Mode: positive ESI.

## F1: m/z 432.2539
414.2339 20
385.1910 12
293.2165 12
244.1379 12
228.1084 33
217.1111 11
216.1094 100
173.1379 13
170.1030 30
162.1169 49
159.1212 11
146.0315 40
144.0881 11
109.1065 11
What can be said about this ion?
Not annotated. Eluted at 4.8 min.

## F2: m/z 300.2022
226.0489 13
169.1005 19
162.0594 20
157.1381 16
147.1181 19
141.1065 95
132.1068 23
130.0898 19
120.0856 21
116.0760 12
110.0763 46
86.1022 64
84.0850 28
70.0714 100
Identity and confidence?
Not annotated. Eluted at 2.8 min.

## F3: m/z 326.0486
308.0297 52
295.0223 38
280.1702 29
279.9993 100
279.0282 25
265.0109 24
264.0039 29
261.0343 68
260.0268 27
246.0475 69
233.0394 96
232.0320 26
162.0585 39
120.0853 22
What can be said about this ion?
Formula candidates: C17H10ClFN3O+ 0.14. Eluted at 2.8 min.

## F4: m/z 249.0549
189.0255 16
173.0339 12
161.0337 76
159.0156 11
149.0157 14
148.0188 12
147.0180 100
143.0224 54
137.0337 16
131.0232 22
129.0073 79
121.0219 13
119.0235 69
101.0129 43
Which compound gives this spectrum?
Formula candidates: C8H13N2O5S+ 0.12. Eluted at 0.3 min.

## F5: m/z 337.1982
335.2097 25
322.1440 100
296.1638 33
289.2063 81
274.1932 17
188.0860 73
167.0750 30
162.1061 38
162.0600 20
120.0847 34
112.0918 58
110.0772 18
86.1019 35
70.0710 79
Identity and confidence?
Likely calcium adduct ion: CaC14H35NO3S+. Eluted at 3.0 min.

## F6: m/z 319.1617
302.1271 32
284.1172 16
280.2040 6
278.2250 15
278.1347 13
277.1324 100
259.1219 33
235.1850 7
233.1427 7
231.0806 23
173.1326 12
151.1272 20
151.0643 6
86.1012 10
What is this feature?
Likely metal adduct ion. Eluted at 2.9 min.

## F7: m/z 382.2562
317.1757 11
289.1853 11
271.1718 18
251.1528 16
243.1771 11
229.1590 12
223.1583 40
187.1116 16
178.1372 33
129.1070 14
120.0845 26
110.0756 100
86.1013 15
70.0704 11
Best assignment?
No confident match or formula. Eluted at 3.3 min.

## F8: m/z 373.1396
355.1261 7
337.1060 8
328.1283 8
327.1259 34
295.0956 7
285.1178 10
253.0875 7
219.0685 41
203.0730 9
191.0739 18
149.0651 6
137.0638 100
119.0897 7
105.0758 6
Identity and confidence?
Likely calcium adduct ion: CaC12H29O10+. Eluted at 4.1 min.

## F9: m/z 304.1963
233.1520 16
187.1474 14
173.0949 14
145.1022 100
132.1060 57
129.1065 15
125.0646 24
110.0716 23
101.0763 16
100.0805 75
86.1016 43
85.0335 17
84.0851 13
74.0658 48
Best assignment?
Unknown. Eluted at 2.4 min.

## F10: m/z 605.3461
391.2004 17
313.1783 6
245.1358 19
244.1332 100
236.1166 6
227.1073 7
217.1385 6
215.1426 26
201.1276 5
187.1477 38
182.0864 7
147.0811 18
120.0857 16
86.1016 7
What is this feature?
Ion formula probably C27H49N4O11+. This scan alone may not settle the call. Eluted at 3.5 min.
Peak formulas, by exact mass: 147.0811 = C10H11O+; 187.1477 = C14H19+; 201.1276 = C14H17O+; 227.1073 = C15H15O2+; 313.1783 = C15H25N2O5+; 391.2004 = C18H31O9+

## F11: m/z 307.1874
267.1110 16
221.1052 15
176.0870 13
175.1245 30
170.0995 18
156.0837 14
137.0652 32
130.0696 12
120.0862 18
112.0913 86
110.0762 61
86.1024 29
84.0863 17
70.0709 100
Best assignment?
No annotation. Eluted at 3.0 min.

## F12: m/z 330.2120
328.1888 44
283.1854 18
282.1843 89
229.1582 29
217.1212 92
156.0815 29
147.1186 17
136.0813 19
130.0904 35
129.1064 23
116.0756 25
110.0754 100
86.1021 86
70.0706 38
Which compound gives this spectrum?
No confident match or formula. Eluted at 2.6 min.

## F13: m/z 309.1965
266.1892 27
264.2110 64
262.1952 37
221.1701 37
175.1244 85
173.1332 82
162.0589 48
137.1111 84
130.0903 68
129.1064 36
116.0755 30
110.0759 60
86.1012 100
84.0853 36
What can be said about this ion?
Ion formula probably C15H25N4O3+. This scan alone may not settle the call. Much of the strong signal is not assigned to this ion. Eluted at 2.6 min.

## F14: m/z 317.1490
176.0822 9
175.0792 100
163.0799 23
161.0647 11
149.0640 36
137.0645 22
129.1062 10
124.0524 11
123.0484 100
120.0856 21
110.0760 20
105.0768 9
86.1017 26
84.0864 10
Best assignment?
Ion formula probably C15H22N2NaO4+. Another ion of the same compound would help confirm this. Much of the strong signal is not assigned to this ion. Eluted at 3.2 min.

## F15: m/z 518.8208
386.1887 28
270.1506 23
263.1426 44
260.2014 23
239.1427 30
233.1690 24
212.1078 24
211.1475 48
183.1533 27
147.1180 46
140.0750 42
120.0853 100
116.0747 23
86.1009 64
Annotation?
Unknown. Eluted at 3.8 min.

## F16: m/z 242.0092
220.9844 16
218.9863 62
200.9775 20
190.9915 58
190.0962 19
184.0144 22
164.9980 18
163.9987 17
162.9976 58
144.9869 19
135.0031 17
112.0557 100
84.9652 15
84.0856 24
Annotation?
Likely inorganic or metal-containing ion. This scan alone may not settle the call. Eluted at 0.3 min.

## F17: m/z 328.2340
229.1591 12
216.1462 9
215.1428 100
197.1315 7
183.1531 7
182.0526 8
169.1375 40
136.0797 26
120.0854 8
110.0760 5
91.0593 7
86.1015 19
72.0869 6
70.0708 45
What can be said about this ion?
Ion formula probably C14H34NO7+. The call may need more than this one scan. Much of the strong signal is not assigned to this ion. Eluted at 3.1 min.

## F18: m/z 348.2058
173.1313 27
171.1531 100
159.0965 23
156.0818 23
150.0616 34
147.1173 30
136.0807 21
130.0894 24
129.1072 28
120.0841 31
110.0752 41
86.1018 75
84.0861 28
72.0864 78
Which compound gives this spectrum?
Unknown. Eluted at 2.9 min.

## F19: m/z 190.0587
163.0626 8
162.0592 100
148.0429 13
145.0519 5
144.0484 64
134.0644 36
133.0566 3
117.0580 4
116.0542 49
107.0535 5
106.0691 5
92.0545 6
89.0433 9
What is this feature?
Likely aluminium adduct ion: AlC10H11O2+. Eluted at 2.7 min.

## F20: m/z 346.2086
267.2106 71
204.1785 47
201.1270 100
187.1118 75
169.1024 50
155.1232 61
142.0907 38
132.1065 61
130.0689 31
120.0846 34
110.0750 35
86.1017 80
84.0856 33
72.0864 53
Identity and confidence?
No confident match or formula. Eluted at 3.1 min.

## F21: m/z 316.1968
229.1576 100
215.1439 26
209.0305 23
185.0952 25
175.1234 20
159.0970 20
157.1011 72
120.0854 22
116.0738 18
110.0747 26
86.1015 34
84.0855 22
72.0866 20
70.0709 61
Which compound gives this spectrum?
No confident match or formula. Eluted at 2.6 min.

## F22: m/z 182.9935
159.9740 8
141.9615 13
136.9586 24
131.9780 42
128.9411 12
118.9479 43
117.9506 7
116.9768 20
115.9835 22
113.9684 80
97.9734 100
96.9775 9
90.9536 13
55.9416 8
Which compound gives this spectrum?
Likely inorganic or metal-containing ion. Eluted at 0.2 min.

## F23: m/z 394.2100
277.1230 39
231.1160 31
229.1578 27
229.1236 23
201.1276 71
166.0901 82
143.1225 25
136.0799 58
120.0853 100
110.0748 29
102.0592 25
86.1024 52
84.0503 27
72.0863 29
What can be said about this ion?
Ion formula probably C18H28N5O5+. The call may need more than this one scan. Much of the strong signal is not assigned to this ion. Eluted at 3.3 min.

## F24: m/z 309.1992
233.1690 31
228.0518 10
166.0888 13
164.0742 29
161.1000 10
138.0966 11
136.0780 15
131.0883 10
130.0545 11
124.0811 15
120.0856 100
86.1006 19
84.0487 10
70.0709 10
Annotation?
Not annotated. Eluted at 3.8 min.

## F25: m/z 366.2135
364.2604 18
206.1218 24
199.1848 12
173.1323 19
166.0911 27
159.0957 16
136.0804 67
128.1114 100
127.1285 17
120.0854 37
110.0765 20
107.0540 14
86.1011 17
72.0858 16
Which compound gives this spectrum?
Unassigned. Eluted at 3.3 min.

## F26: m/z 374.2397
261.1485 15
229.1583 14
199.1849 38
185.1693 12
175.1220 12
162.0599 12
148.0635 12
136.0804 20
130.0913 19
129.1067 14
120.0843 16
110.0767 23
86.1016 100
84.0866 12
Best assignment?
Unknown. Eluted at 2.8 min.

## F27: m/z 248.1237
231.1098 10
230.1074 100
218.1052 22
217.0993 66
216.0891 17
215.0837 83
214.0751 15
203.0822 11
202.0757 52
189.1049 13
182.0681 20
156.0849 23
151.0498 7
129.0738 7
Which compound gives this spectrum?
Likely metal adduct ion. Eluted at 2.5 min.

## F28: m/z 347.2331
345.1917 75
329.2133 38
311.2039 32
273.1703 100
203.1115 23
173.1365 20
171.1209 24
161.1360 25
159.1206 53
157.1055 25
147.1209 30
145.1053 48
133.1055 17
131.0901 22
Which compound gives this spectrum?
Ion formula probably C20H31N2O3+. The call may need more than this one scan. Much of the strong signal is not assigned to this ion. Eluted at 4.0 min.

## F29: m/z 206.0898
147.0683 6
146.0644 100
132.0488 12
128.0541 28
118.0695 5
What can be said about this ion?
Formula candidates: C8H11F3N3+ 1.00. If right, neutral C8H10F3N3, [M+H]+. Eluted at 3.8 min.

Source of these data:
Source: Mus musculus
MS platform: impact
Treatment: uninfected control
Material: feces
Infection phase: post
Latitude and longitude as deposited: 32.84 N, 117.26 W
Health: healthy
Time: day 14 post-infection
Extract: 50% methanol
Method: LC-MS C18 positive ESI, maXis Impact
MassIVE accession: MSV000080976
